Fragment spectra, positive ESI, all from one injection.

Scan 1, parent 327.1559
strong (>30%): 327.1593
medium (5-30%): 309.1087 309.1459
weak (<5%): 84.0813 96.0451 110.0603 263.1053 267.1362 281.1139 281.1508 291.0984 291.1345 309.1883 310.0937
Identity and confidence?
Mass differences fit H2O to 309.1459, 2 H2O to 291.1345, CH2O2 to 281.1508, C2H6O to 281.1139. Fragments with one fitting formula: 110.0603 C6H8NO+, 84.0813 C5H10N+. No confident formula. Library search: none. RT 0.6 min.

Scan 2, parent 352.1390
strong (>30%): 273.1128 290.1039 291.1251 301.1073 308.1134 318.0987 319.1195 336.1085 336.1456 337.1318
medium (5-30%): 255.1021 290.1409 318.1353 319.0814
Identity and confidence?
Ion formula probably C17H22NO7+. RT 3.4 min.

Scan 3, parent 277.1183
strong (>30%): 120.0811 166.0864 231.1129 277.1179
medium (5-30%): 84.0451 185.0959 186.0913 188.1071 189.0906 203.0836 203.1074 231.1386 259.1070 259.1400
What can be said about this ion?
[M+H-H2O]+ of C14H18N2O5; probably Glutamylphenylalanine, NC(CCC(=O)NC(Cc1ccccc1)C(=O)O)C(=O)O or a near isomer. Class: Carboxylic acids and derivatives. Confidence 0.80. RT 4.2 min.
Assigned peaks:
277.1179: C14H17N2O4+ (precursor)
231.1129: C13H15N2O2+ (loss of CH2O2)
203.1074: C13H15O2+ (loss of CH2N2O2)
189.0906: C12H13O2+ (loss of C2H4N2O2)
188.1071: C12H14NO+ (loss of C2H3NO3)
186.0913: C12H12NO+ (loss of C2H5NO3)
185.0959: C13H13O+ (loss of CH4N2O3)
166.0864: C9H12NO2+
120.0811: C8H10N+
84.0451: C4H6NO+
Ranked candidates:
44% Glutamylphenylalanine, NC(CCC(=O)NC(Cc1ccccc1)C(=O)O)C(=O)O as [M+H-H2O]+
3% NC(Cc1ccccc1)C(=O)N1C(=O)CCC1C(=O)O as [M+H]+ (in silico)
53% none of these

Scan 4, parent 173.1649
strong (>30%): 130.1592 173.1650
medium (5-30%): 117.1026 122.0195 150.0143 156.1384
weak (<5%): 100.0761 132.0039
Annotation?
Tentatively 1,1-dibutylurea, CCCCN(CCCC)C(N)=O (C9H20N2O, [M+H]+). Class: Organic carbonic acids and derivatives. Confidence 0.53. RT 7.2 min.
Assigned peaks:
173.1650: C9H21N2O+ (precursor)
156.1384: C9H18NO+ (loss of NH3)
130.1592: C8H20N+ (loss of HNCO)
117.1026: C5H13N2O+ (loss of C4H8)
100.0761: C5H10NO+ (loss of C4H11N)
Ranked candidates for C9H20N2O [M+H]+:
53% 1,1-dibutylurea, CCCCN(CCCC)C(N)=O
47% none of these

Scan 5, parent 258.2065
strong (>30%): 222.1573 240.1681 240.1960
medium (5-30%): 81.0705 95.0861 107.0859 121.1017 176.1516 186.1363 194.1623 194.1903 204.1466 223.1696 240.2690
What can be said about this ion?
Composition C14H28NO3+; not identified further. Much of the strong signal is not assigned to this ion. RT 8.1 min.

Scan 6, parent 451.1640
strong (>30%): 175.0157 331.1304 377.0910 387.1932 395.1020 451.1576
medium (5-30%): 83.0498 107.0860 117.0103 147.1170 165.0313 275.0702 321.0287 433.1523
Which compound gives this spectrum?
Mass differences fit C4H8 to 395.1020. Fragments with one fitting formula: 147.1170 C11H15+, 107.0860 C8H11+, 83.0498 C5H7O+. Ranked ion formulas (unconfirmed): C21H28N2O7P+ (97% of fragment height). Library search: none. RT 8.4 min.

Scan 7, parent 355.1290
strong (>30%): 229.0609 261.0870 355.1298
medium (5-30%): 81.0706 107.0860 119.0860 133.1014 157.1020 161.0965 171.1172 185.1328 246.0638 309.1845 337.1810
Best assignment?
Ranked ion formulas (unconfirmed): C19H19N2O5+ (81% of fragment height). If right, neutral C19H18N2O5, [M+H]+. Under C19H19N2O5+: main product ions: 261.0870 C13H13N2O4+, 229.0609 C12H9N2O3+, 171.1172 C13H15+, 161.0965 C11H13O+, 157.1020 C12H13+, 133.1014 C10H13+, 119.0860 C9H11+, 107.0860 C8H11+, 81.0706 C6H9+. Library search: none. RT 8.9 min.

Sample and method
Source given for the study: environmental samples
Acquired on: Q Exactive
Preparation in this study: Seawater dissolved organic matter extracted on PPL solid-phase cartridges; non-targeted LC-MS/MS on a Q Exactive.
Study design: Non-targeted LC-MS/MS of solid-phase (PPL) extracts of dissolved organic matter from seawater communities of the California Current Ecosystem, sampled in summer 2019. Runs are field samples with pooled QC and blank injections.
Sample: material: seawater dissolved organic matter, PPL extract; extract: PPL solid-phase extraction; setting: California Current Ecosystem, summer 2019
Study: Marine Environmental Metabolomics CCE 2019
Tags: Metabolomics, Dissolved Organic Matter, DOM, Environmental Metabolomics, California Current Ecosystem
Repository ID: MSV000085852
